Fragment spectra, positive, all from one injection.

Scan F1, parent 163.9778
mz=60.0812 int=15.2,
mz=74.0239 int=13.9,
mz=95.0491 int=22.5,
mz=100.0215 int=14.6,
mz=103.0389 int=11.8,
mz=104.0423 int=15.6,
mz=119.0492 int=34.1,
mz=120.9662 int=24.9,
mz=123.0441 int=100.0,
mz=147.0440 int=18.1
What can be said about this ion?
Unknown. Retention 0.4 min.

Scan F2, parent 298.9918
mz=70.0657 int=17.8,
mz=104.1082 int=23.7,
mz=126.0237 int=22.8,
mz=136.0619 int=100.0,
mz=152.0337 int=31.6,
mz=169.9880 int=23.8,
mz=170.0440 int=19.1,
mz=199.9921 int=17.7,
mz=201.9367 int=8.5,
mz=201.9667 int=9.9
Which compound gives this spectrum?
Low-mass fragments fit 70.0657 C4H8N+. Often a marker: 70.0657 (proline immonium); isomers are possible. Retention 0.8 min.

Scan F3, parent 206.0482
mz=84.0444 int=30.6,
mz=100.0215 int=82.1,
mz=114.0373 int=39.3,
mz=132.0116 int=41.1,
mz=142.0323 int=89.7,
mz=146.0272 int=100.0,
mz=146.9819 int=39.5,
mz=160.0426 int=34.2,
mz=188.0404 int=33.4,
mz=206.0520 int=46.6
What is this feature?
Likely formula C7H11NO4S ([M+H]+, ion C7H12NO4S+). Class: Carboxylic acids and derivatives. Retention 0.8 min.
Candidates for C7H11NO4S [M+H]+, with the chance of each: CC(C(=O)O)C1NC(C(=O)O)CS1 (in silico): 9%; CC(=O)C(O)C1NC(C(=O)O)CS1 (in silico): 6%; not listed: 85%
Assigned peaks: 84.0444 = C4H6NO+; 100.0215 = C4H6NS+; 114.0373 = C5H8NS+ (loss of C2H4O4); 132.0116 = C4H6NO2S+ (loss of C3H6O2); 142.0323 = C6H8NOS+ (loss of CH2O2 + H2O); 146.0272 = C5H8NO2S+ (loss of C2H4O2); 160.0426 = C6H10NO2S+ (loss of CH2O2)

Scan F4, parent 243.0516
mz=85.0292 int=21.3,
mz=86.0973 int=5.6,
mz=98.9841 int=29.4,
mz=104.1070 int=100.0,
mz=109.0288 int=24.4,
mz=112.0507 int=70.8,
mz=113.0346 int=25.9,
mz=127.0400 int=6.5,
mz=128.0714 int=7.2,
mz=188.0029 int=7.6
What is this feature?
Low-mass fragments fit 127.0400 C6H7O3+, 85.0292 C4H5O2+. Retention 1.0 min.

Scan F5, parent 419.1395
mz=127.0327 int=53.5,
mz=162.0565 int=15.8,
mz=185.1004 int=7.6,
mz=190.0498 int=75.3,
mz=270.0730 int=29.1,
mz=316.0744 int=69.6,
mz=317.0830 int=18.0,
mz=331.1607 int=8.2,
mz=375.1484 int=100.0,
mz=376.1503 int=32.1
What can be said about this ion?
Neutral losses: CO2 to 375.1484. Retention 1.0 min.

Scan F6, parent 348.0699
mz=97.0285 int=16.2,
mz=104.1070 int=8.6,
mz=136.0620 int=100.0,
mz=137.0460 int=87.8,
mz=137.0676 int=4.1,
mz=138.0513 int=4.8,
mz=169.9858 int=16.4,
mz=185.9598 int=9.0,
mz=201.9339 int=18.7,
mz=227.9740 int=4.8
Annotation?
Likely adenosine 5'-monophosphate, Nc1ncnc2c1ncn2C1OC(COP(=O)(O)O)C(O)C1O (C10H14N5O7P, [M+H]+). Class: Purine nucleotides. Retention 0.8 min.
Candidates for C10H14N5O7P [M+H]+, with the chance of each: adenosine 5'-monophosphate, Nc1ncnc2c1ncn2C1OC(COP(=O)(O)O)C(O)C1O: 73%; 2'-Adenylic acid, Nc1ncnc2c1ncn2C1OC(CO)C(O)C1OP(=O)(O)O: 4%; 3'-AMP, Nc1ncnc2c1ncn2C1OC(CO)C(OP(=O)(O)O)C1O: 3%; not listed: 20%
Assigned peaks: 97.0285 = C5H5O2+; 136.0620 = C5H6N5+ protonated adenine; 137.0460 = C5H5N4O+

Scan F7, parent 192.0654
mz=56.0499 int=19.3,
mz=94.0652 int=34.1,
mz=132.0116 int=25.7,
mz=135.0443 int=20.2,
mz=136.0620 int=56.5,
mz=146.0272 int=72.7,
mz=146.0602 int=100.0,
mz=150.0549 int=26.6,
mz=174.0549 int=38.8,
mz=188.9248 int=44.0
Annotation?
The ion is C10H10NO3+. Retention 0.6 min.

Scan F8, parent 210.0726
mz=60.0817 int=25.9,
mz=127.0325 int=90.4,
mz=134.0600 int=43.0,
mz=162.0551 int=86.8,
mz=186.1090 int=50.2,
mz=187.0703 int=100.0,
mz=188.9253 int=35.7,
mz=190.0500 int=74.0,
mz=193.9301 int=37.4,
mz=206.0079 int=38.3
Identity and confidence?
No annotation. Retention 0.9 min.

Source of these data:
Organism or sample type: Mus musculus
Instrument: Q-Exactive
Preparation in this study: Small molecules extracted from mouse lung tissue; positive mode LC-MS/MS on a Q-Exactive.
Treatment: air control
Material: lung tissue
Method: positive mode LC-MS/MS, Q-Exactive
Medium: high-fat diet
Setting: On counter
Latitude and longitude as deposited: 32.84 N, 117.26 W
Genotype: LDLR knockout
Time: 4 weeks
Title: Mouse Lung Tissue Extract
Tags: Mouse, Lung
Repository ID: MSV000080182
